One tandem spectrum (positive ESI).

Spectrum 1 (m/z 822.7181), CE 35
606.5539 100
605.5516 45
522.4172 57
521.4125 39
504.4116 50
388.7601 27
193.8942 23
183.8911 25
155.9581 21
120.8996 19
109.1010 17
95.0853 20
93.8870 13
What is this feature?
Best ion formula, uncertain: C50H96NO7+. A better scan would help confirm this. RT = 10.0 min

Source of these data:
Source: Homo sapiens
Acquired on: Obitrap ID-X Tribrid
Clinical group: deceased body donor
Material: tibial bone
Method: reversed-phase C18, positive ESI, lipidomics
Time: 2-10 days (fresh, pre-placement)
Decomposition stage: Fresh
Data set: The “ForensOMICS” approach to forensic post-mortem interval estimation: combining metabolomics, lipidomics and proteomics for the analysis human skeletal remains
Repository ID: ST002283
